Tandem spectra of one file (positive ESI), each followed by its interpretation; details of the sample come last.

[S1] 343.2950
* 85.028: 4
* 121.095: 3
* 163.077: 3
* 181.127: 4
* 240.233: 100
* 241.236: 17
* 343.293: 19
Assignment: Ion formula C19H39N2O3+; adduct and structure open. A better scan would help confirm this. RT = 5.3 min.
Fragment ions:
  343.293: precursor
  240.233: C15H30NO+

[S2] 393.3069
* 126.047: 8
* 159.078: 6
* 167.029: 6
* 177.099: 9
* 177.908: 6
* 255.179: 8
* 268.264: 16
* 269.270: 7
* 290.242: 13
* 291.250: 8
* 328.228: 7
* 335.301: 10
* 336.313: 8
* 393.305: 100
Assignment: [M+Na]+ of C21H42N2O3; a weak lead is Myristamidopropyl betaine, CCCCCCCCCCCCCC(=O)NCCC[N+](C)(C)CC(=O)[O-] or something close to it. RT = 5.3 min

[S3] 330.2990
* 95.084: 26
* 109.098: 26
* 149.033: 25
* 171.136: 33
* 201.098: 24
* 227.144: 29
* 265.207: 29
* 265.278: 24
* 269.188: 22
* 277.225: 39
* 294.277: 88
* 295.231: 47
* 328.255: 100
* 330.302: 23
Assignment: Best ion formula, uncertain: C19H40NO3+. Some main peaks are unassigned, so the spectrum may be mixed. RT = 5.4 min

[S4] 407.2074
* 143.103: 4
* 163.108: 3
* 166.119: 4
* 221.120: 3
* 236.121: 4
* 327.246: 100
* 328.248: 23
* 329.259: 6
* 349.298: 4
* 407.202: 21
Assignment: Ion formula C17H36NaO7S+; adduct and structure open. A better scan would help confirm this. Some main peaks are unassigned, so the spectrum may be mixed. RT = 5.4 min

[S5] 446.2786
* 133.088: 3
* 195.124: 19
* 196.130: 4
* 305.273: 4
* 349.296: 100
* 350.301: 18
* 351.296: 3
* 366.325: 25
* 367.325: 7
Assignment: [M+NH4]+ of C19H40O8S; a weak lead is CCCCCCCCCCCOCCOCCOCCOCCOS(=O)(=O)O or something close to it. RT = 5.4 min.
Ranked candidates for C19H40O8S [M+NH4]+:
  CCCCCCCCCCCOCCOCCOCCOCCOS(=O)(=O)O 0.62
  something else 0.38
Fragment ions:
  349.296: C19H41O5+
  195.124: C8H19O5+

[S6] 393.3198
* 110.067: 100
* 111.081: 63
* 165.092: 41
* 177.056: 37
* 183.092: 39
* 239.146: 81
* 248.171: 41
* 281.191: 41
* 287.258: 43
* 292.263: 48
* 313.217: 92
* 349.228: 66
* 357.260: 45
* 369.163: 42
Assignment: Ion formula C21H45O6+; adduct and structure open. A better scan would help confirm this. Some main peaks are unassigned, so the spectrum may be mixed. RT = 5.5 min

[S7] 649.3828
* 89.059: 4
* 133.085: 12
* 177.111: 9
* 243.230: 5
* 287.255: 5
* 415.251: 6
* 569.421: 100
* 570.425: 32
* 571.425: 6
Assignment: C29H61O13S+; most likely C29H60O13S as [M+H]+. No structure assigned. RT = 5.5 min.
Ranked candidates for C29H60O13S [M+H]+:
  CCCCCCCCCCCOCCOCCOCCOCCOCCOCCOCCOCCOCCOS(=O)(=O)O (in silico) 0.19
  something else 0.81
Fragment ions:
  569.421: C29H61O10+
  415.251: C18H39O10+
  243.230: C15H31O2+
  177.111: C8H17O4+
  133.085: C6H13O3+
  89.059: C4H9O2+

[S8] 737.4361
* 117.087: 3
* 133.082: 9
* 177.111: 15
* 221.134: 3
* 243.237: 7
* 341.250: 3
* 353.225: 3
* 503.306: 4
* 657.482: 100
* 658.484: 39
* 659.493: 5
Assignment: C33H69O15S+; most likely C33H68O15S as [M+H]+. No structure assigned. RT = 5.6 min.
Ranked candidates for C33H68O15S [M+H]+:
  CCCCCCCCCCCOCCOCCOCCOCCOCCOCCOCCOCCOCCOCCOCCOS(=O)(=O)O (in silico) 0.18
  something else 0.82
Fragment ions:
  657.482: C33H69O12+
  177.111: C8H17O4+

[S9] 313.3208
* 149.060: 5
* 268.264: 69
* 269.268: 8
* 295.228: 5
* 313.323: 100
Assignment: C19H41N2O+; most likely C19H40N2O as [M+H]+. No structure assigned. A better scan would help confirm this. RT = 5.6 min.
Ranked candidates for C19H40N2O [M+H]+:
  N-[3-(dimethylamino)propyl]tetradecanamide, CCCCCCCCCCCCCC(=O)NCCCN(C)C 0.11
  something else 0.89
Fragment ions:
  313.323: precursor
  268.264: C17H34NO+

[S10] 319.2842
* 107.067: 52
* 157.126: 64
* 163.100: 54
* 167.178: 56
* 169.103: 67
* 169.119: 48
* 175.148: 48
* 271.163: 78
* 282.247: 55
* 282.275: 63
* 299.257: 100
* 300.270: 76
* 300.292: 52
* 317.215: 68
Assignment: Ion formula C18H39O4+; adduct and structure open. A better scan would help confirm this. RT = 5.6 min

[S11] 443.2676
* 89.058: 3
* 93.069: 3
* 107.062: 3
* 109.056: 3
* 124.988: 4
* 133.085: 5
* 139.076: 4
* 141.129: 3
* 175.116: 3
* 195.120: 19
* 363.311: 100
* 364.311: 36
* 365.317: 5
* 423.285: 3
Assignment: [M+H]+ of C20H42O8S; probably CCCCCCCCCCCCOCCOCCOCCOCCOS(=O)(=O)O or a near isomer. RT = 5.6 min.
Ranked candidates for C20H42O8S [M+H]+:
  CCCCCCCCCCCCOCCOCCOCCOCCOS(=O)(=O)O 0.72
  something else 0.28
Fragment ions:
  363.311: C20H43O5+
  195.120: C12H19S+
  133.085: C6H13O3+

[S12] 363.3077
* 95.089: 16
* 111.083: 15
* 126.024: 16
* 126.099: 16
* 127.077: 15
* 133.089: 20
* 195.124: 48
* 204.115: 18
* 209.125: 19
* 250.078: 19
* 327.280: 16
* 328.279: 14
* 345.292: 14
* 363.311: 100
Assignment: Best ion formula, uncertain: C20H43O5+. A better scan would help confirm this. Some main peaks are unassigned, so the spectrum may be mixed. RT = 5.6 min

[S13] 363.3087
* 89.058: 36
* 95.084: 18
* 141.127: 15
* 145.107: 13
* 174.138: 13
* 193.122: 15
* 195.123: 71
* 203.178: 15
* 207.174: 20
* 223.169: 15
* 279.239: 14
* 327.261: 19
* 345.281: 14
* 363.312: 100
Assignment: Ion formula C20H43O5+; adduct and structure open. A better scan would help confirm this. RT = 5.6 min

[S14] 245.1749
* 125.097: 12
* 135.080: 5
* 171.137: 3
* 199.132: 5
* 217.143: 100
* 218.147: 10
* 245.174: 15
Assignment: C13H25O4+; most likely C13H24O4 as [M+H]+. No structure assigned. A better scan would help confirm this. RT = 5.6 min.
Ranked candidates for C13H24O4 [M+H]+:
  Diethyl azelate, CCOC(=O)CCCCCCCC(=O)OCC 0.11
  diethyl 2-hexylpropanedioate, CCCCCCC(C(=O)OCC)C(=O)OCC 0.05
  something else 0.84
Fragment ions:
  245.174: precursor
  217.143: C11H21O4+
  199.132: C11H19O3+
  125.097: C8H13O+

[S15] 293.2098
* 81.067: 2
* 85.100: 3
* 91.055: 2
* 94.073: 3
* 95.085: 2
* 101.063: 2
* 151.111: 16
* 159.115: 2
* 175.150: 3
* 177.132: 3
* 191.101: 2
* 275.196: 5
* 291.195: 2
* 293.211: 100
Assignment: C18H29O3+; most likely C18H28O3 as [M+H]+. No structure assigned. RT = 5.7 min

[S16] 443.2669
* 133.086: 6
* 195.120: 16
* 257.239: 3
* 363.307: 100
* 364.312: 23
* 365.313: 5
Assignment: [M+H]+ of C20H42O8S; probably CCCCCCCCCCCCOCCOCCOCCOCCOS(=O)(=O)O or a near isomer. RT = 5.7 min.
Ranked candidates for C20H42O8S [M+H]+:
  CCCCCCCCCCCCOCCOCCOCCOCCOS(=O)(=O)O 0.73
  something else 0.27
Fragment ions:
  363.307: C20H43O5+
  195.120: C12H19S+
  133.086: C6H13O3+

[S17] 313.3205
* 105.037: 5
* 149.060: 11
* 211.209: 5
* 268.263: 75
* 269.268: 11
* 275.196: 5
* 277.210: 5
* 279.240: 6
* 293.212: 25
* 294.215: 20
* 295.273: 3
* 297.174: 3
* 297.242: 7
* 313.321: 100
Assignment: C19H41N2O+; most likely C19H40N2O as [M+H]+. No structure assigned. RT = 5.7 min.
Fragment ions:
  313.321: precursor
  268.263: C17H34NO+

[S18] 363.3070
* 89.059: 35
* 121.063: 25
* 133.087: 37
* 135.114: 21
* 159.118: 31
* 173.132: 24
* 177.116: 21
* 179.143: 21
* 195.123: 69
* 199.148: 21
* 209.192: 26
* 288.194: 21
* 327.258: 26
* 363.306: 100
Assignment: Small ions: 89.059 C4H9O2+. Commonly read as 89.059 (polyethylene glycol unit), though other structures fit. Candidate ion formulas, none certain: C20H43O5+ (score 0.14, explains 48%). RT = 5.7 min

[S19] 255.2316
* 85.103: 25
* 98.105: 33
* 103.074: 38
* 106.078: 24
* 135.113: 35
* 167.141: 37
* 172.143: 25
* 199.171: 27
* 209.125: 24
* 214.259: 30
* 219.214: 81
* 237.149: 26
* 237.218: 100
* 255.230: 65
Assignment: Ion formula C16H31O2+; adduct and structure open. Some main peaks are unassigned, so the spectrum may be mixed. RT = 5.7 min

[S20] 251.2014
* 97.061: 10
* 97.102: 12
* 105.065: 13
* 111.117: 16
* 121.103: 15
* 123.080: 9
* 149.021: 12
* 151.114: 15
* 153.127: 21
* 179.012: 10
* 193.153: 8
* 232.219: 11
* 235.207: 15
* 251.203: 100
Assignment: Small ions: 111.117 C8H15+, 97.102 C7H13+. RT = 5.7 min

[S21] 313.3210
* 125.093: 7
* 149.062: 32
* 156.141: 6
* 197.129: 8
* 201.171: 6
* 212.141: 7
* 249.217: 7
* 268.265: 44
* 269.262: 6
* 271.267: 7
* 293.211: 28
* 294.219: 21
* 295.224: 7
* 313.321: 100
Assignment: Best ion formula, uncertain: C19H41N2O+. A better scan would help confirm this. RT = 5.7 min

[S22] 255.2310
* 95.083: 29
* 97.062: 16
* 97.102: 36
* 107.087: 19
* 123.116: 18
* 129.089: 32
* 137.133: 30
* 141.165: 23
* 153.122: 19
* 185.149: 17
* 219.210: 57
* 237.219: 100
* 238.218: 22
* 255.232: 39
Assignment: C16H31O2+; most likely C16H30O2 as [M+H]+. No structure assigned. RT = 5.7 min

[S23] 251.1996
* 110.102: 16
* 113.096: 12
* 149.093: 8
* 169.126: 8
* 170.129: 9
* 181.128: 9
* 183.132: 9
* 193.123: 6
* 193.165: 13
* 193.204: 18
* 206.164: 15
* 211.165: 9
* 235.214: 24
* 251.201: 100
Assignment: Ion formula C16H27O2+; adduct and structure open. A better scan would help confirm this. RT = 5.7 min

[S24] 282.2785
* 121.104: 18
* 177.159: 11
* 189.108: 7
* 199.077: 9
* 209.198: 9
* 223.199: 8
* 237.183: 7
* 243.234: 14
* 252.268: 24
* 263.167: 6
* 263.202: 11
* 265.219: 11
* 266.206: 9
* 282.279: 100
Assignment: C18H36NO+; most likely C18H35NO as [M+H]+. No structure assigned. RT = 5.8 min

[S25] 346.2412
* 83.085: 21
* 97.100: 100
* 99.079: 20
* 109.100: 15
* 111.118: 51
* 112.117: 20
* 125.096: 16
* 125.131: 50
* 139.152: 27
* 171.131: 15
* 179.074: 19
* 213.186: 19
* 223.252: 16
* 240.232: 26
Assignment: Best ion formula, uncertain: C18H36NO3S+. RT = 5.8 min.
Ranked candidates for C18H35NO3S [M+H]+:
  CCC1CC1C(O)NS(=O)(=O)C1(C(C)(C)CCCC(C)C)CC1 0.18
  something else 0.82
Fragment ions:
  240.232: C15H30NO+
  213.186: C13H25O2+
  179.074: C7H15O3S+
  125.096: C8H13O+
  111.118: C8H15+
  97.100: C7H13+
  83.085: C6H11+

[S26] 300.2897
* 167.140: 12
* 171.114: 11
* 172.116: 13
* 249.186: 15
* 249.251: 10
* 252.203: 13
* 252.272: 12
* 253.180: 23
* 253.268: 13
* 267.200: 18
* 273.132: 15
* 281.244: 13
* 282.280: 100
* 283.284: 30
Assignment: Ion formula C18H38NO2+; adduct and structure open. Some main peaks are unassigned, so the spectrum may be mixed. RT = 5.8 min

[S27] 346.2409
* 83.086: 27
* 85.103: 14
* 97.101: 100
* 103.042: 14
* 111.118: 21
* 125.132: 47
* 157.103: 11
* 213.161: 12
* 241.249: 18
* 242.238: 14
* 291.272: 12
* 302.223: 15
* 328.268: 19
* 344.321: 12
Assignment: Best ion formula, uncertain: C18H36NO3S+. RT = 5.8 min.
Fragment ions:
  157.103: C9H17S+
  125.132: C9H17+
  111.118: C8H15+
  97.101: C7H13+
  83.086: C6H11+

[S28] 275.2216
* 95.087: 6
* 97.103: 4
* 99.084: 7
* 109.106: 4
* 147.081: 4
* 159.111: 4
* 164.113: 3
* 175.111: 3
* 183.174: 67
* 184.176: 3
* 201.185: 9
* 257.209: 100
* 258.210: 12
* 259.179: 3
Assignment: Lipid MG 12:0 (C15H30O4, [M+H]+); chains and positions are not fixed. A better scan would help confirm this. RT = 5.8 min.
Fragment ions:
  257.209: C15H29O3+
  201.185: C12H25O2+
  183.174: C12H23O+

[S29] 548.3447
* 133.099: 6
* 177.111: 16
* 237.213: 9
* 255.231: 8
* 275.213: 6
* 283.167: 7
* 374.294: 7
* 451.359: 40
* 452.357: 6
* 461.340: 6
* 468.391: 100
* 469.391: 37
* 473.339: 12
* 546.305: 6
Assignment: Best ion formula, uncertain: C24H54NO10S+. A better scan would help confirm this. RT = 5.8 min

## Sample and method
Organism or sample type: Homo sapiens
Acquired on: maXis
Preparation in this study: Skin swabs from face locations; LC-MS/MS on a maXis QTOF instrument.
This injection: treatment: Colgate facial cleanser; time: day 14, 24 hours after use; material: facial skin swab
Study: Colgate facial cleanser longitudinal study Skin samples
